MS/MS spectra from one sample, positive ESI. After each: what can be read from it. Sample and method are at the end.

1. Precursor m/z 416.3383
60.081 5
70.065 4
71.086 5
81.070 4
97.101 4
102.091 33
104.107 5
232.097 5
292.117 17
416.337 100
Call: Ion formula probably C23H46NO5+. A better scan would help confirm this. (p = 0.77). Elutes at 3.4 min.
Assigned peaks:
  m/z 60.081 C3H10N+
  m/z 70.065 C4H8N+
  m/z 71.086 C5H11+
  m/z 81.070 C6H9+
  m/z 97.101 C7H13+
  m/z 102.091 C5H12NO+
  m/z 104.107 C5H14NO+
  m/z 416.337 C23H46NO5+ precursor

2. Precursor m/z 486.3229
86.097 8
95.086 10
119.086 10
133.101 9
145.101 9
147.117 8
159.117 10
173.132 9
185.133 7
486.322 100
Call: Candidate ion formulas, none certain: C29H44NO5+ 0.39. Fragments with one fitting formula: 173.132 C13H17+, 159.117 C12H15+, 147.117 C11H15+, 145.101 C11H13+, 133.101 C10H13+, 119.086 C9H11+, 95.086 C7H11+, 86.097 C5H12N+. Possible markers: 86.097 (leucine or isoleucine immonium). Elutes at 3.4 min.

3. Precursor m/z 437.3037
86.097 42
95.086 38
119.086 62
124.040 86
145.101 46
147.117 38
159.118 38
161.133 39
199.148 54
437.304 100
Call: Fragments with one fitting formula: 161.133 C12H17+, 159.118 C12H15+, 147.117 C11H15+, 145.101 C11H13+, 119.086 C9H11+, 95.086 C7H11+, 86.097 C5H12N+. Possible markers: 86.097 (leucine or isoleucine immonium). Elutes at 3.5 min.

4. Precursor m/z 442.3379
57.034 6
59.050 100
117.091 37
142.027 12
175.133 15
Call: [M+NH4]+ of C21H44O8, probably PPG (7), CC(O)COC(C)COC(C)COC(C)COC(C)COC(C)COC(C)CO. Class: Organooxygen compounds. (p = 0.84). Elutes at 3.7 min.
Chance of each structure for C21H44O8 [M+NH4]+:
  PPG (7), CC(O)COC(C)COC(C)COC(C)COC(C)COC(C)COC(C)CO (0.84)
  CC(O)COCC(C)OCC(C)OCC(C)OCC(C)OCC(C)OCC(C)O (0.03)
  something else (0.13)
Assigned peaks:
  m/z 57.034 C3H5O+
  m/z 59.050 C3H7O+
  m/z 117.091 C6H13O2+
  m/z 142.027 C6H6O4+•
  m/z 175.133 C9H19O3+

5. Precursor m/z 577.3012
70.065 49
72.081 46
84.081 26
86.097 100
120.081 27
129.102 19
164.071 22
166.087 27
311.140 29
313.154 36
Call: Ion formula probably C27H41N6O8+. The call may need more than this one scan. (p = 0.65). Elutes at 3.3 min.
Assigned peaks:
  m/z 70.065 C4H8N+
  m/z 72.081 C4H10N+
  m/z 84.081 C5H10N+
  m/z 86.097 C5H12N+
  m/z 164.071 C9H10NO2+
  m/z 166.087 C9H12NO2+
  m/z 311.140 C18H19N2O3+
  m/z 313.154 C18H21N2O3+

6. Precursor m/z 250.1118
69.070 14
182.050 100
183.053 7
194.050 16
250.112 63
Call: [M+H]+ of C11H15N5S; best candidate, uncertain: N-(3-methylbut-2-enyl)-2-methylsulfanyl-7H-purin-6-amine, CSc1nc(NCC=C(C)C)c2[nH]cnc2n1. (p = 0.62). Elutes at 3.6 min.
Chance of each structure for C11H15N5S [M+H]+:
  N-(3-methylbut-2-enyl)-2-methylsulfanyl-7H-purin-6-amine, CSc1nc(NCC=C(C)C)c2[nH]cnc2n1 (0.62)
  something else (0.38)
Assigned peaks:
  m/z 69.070 C5H9+
  m/z 182.050 C6H8N5S+ (loss of C5H8)
  m/z 194.050 C7H8N5S+ (loss of C4H8)
  m/z 250.112 C11H16N5S+ precursor

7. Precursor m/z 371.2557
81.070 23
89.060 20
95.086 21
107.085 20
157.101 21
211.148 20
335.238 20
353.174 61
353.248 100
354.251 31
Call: Fragments with one fitting formula: 157.101 C12H13+, 107.085 C8H11+, 95.086 C7H11+, 89.060 C4H9O2+, 81.070 C6H9+. Possible markers: 89.060 (polyethylene glycol unit). Elutes at 3.4 min.

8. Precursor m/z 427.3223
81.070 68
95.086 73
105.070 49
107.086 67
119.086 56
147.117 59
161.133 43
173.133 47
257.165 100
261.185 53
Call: Fragments with one fitting formula: 173.133 C13H17+, 161.133 C12H17+, 147.117 C11H15+, 119.086 C9H11+, 107.086 C8H11+, 105.070 C8H9+, 95.086 C7H11+, 81.070 C6H9+. Elutes at 3.5 min.

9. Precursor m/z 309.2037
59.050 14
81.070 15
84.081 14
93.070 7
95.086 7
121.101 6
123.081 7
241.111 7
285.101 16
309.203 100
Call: Fragments with one fitting formula: 95.086 C7H11+, 93.070 C7H9+, 84.081 C5H10N+, 81.070 C6H9+, 59.050 C3H7O+. Possible markers: 84.081 (lysine or pipecolate immonium). Elutes at 3.5 min.

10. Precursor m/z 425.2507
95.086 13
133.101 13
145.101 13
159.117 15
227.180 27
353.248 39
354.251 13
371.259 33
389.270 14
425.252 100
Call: Fragments with one fitting formula: 159.117 C12H15+, 145.101 C11H13+, 133.101 C10H13+, 95.086 C7H11+. Elutes at 3.6 min.

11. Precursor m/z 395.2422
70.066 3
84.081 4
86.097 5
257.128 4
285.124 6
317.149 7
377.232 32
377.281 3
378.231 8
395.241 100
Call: Neutral losses: H2O to 377.232. Fragments with one fitting formula: 86.097 C5H12N+, 84.081 C5H10N+, 70.066 C4H8N+. Possible markers: 86.097 (leucine or isoleucine immonium). Elutes at 3.6 min.

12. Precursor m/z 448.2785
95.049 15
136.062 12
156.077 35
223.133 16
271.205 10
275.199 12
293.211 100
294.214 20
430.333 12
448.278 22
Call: Unassigned. Elutes at 3.6 min.

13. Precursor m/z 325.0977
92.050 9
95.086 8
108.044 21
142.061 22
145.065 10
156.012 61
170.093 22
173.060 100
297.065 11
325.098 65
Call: Ion C13H17N4O4S+, likely [M+H]+ of C13H16N4O4S; structure open. Class: Benzene and substituted derivatives. (p = 0.75). Elutes at 3.6 min.
Assigned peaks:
  m/z 92.050 C6H6N+
  m/z 95.086 C7H11+
  m/z 108.044 C6H6NO+
  m/z 142.061 C5H8N3O2+
  m/z 145.065 C10H9O+
  m/z 156.012 C6H6NO2S+
  m/z 170.093 C7H12N3O2+
  m/z 173.060 C11H9O2+
  m/z 297.065 C11H13N4O4S+ (loss of C2H4)
  m/z 325.098 C13H17N4O4S+ precursor

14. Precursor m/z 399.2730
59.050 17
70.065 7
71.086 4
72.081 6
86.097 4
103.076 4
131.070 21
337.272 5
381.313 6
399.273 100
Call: Fragments with one fitting formula: 86.097 C5H12N+, 72.081 C4H10N+, 71.086 C5H11+, 70.065 C4H8N+, 59.050 C3H7O+. Possible markers: 86.097 (leucine or isoleucine immonium), 70.065 (proline immonium). Elutes at 3.4 min.

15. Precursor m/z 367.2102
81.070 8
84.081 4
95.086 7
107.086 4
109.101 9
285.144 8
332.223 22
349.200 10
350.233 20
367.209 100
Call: Neutral losses: H2O to 349.200. Fragments with one fitting formula: 109.101 C8H13+, 107.086 C8H11+, 95.086 C7H11+, 84.081 C5H10N+, 81.070 C6H9+. Possible markers: 84.081 (lysine or pipecolate immonium). Elutes at 3.6 min.

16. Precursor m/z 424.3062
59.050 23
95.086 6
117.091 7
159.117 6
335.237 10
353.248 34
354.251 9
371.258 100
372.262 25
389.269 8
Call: Likely 3-Dehydrocholic acid, CC(CCC(=O)O)C1CCC2C3C(O)CC4CC(=O)CCC4(C)C3CC(O)C12C or a close isomer (C24H38O5, [M+NH4]+). Class: Steroids and steroid derivatives. (p = 0.86). Elutes at 3.7 min.
Chance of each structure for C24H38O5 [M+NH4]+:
  3-Dehydrocholic acid, CC(CCC(=O)O)C1CCC2C3C(O)CC4CC(=O)CCC4(C)C3CC(O)C12C (0.29)
  something else (0.71)
Assigned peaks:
  m/z 59.050 C3H7O+
  m/z 95.086 C7H11+
  m/z 117.091 C6H13O2+
  m/z 159.117 C12H15+
  m/z 335.237 C24H31O+ (loss of H11NO4)
  m/z 353.248 C24H33O2+ (loss of H9NO3)
  m/z 371.258 C24H35O3+ (loss of 2 H2O + NH3)
  m/z 389.269 C24H37O4+ (loss of H2O + NH3)

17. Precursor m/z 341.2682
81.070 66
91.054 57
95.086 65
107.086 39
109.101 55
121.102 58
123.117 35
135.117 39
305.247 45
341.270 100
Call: Neutral losses: 2 H2O to 305.247. Fragments with one fitting formula: 135.117 C10H15+, 123.117 C9H15+, 121.102 C9H13+, 109.101 C8H13+, 107.086 C8H11+, 95.086 C7H11+, 91.054 C7H7+, 81.070 C6H9+. Possible markers: 91.054 (benzyl or tropylium). Elutes at 3.6 min.

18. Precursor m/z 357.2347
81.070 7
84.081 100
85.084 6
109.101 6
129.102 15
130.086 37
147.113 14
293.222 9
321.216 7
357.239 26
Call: Fragments with one fitting formula: 109.101 C8H13+, 84.081 C5H10N+, 81.070 C6H9+. Possible markers: 84.081 (lysine or pipecolate immonium). Elutes at 3.4 min.

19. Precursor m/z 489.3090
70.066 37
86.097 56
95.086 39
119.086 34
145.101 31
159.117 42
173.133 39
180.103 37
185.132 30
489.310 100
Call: Ion C26H41N4O5+, likely [M+H]+ of C26H40N4O5; structure open. Class: Polypeptides. A better scan would help confirm this. (p = 0.85). Elutes at 3.5 min.
Chance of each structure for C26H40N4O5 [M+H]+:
  CCC(C)C(N)C(=O)NC(Cc1ccccc1)C(=O)NC(C(=O)N1CCCC1C(=O)O)C(C)CC (in silico) (0.07)
  CCC(C)C(N)C(=O)NC(Cc1ccccc1)C(=O)NC(CC(C)C)C(=O)N1CCCC1C(=O)O (in silico) (0.03)
  something else (0.90)
Assigned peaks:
  m/z 70.066 C4H8N+
  m/z 86.097 C5H12N+
  m/z 95.086 C7H11+
  m/z 119.086 C9H11+
  m/z 145.101 C11H13+
  m/z 159.117 C12H15+
  m/z 173.133 C13H17+
  m/z 180.103 C10H14NO2+
  m/z 185.132 C14H17+
  m/z 489.310 C26H41N4O5+ precursor

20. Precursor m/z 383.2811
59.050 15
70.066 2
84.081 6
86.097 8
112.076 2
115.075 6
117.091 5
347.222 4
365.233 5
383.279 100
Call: Fragments with one fitting formula: 86.097 C5H12N+, 84.081 C5H10N+, 70.066 C4H8N+, 59.050 C3H7O+. Possible markers: 86.097 (leucine or isoleucine immonium), 84.081 (lysine or pipecolate immonium). Elutes at 3.4 min.

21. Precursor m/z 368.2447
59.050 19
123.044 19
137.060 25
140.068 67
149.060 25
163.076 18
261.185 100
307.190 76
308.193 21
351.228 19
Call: Fragments with one fitting formula: 59.050 C3H7O+. Elutes at 3.5 min.

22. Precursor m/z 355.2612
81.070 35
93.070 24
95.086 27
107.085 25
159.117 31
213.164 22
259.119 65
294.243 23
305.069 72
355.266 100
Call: Ion formula probably C24H35O2+. (p = 0.76). Elutes at 3.5 min.
Assigned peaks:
  m/z 81.070 C6H9+
  m/z 93.070 C7H9+
  m/z 95.086 C7H11+
  m/z 107.085 C8H11+
  m/z 159.117 C12H15+
  m/z 213.164 C16H21+
  m/z 355.266 C24H35O2+ precursor

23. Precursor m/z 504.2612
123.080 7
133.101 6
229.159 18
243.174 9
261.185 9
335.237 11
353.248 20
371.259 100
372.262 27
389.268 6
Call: Ion formula C24H42NO8S+; adduct and structure open. Elutes at 3.6 min.

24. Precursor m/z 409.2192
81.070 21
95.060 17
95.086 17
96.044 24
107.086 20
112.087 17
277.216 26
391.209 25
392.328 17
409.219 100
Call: Candidate ion formulas, none certain: C18H29N6O5+ 0.31. Neutral losses: H2O to 391.209. Fragments with one fitting formula: 107.086 C8H11+, 95.086 C7H11+, 95.060 C5H7N2+, 81.070 C6H9+. Elutes at 3.5 min.

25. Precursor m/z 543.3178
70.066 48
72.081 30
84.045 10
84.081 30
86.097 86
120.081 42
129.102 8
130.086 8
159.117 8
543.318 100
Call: Ion formula probably C29H43N4O6+. This ion alone may not settle the call. (p = 0.85). Elutes at 3.4 min.
Assigned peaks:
  m/z 70.066 C4H8N+
  m/z 72.081 C4H10N+
  m/z 84.045 C4H6NO+
  m/z 84.081 C5H10N+
  m/z 86.097 C5H12N+
  m/z 159.117 C12H15+
  m/z 543.318 C29H43N4O6+ precursor

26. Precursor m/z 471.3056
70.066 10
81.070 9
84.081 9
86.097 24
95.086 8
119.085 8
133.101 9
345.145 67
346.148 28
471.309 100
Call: Fragments with one fitting formula: 133.101 C10H13+, 119.085 C9H11+, 95.086 C7H11+, 86.097 C5H12N+, 84.081 C5H10N+, 81.070 C6H9+, 70.066 C4H8N+. Possible markers: 86.097 (leucine or isoleucine immonium), 70.066 (proline immonium). Elutes at 3.4 min.

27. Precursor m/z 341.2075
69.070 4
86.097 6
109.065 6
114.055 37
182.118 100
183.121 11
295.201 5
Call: Ion C17H29N2O5+, likely [M+H]+ of C17H28N2O5; structure open. Class: Carboxylic acids and derivatives. A better scan would help confirm this. (p = 0.81). Elutes at 3.5 min.
Assigned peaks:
  m/z 69.070 C5H9+
  m/z 86.097 C5H12N+
  m/z 109.065 C7H9O+
  m/z 114.055 C5H8NO2+
  m/z 182.118 C10H16NO2+
  m/z 295.201 C16H27N2O3+ (loss of CH2O2)

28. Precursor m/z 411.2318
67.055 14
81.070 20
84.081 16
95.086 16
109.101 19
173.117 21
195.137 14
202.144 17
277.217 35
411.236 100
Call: Candidate ion formulas, none certain: C21H35N2O4S+ 0.36. Fragments with one fitting formula: 109.101 C8H13+, 95.086 C7H11+, 84.081 C5H10N+, 81.070 C6H9+, 67.055 C5H7+. Possible markers: 84.081 (lysine or pipecolate immonium). Elutes at 3.5 min.

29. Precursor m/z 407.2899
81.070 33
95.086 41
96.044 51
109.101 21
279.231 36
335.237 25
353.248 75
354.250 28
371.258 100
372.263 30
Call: Fragments with one fitting formula: 109.101 C8H13+, 95.086 C7H11+, 81.070 C6H9+. Elutes at 3.7 min.

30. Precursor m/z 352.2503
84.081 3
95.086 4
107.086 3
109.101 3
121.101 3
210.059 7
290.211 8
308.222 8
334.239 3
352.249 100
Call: Ion formula probably C20H34NO4+. (p = 0.80). Elutes at 3.4 min.
Assigned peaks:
  m/z 84.081 C5H10N+
  m/z 95.086 C7H11+
  m/z 107.086 C8H11+
  m/z 109.101 C8H13+
  m/z 121.101 C9H13+
  m/z 290.211 C18H28NO2+ (loss of C2H6O2)
  m/z 308.222 C18H30NO3+ (loss of C2H4O)
  m/z 334.239 C20H32NO3+ (loss of H2O)
  m/z 352.249 C20H34NO4+ precursor

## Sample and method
Sample origin: Mus musculus
Mass spectrometer: QExactive
Study design: Male DBA/2J mice were treated chronically with paroxetine, an SSRI antidepressant, or vehicle for two weeks. Fecal pellets were collected after 1 and 2 weeks to test how the drug changes the fecal metabolome, especially bile acids.
Preparation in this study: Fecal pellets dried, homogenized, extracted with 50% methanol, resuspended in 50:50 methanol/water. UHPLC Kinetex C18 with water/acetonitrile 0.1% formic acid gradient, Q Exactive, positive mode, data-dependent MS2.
Time: 2 weeks
Material: feces
Strain: DBA/2J
Dataset: Mouse Paroxetine administration
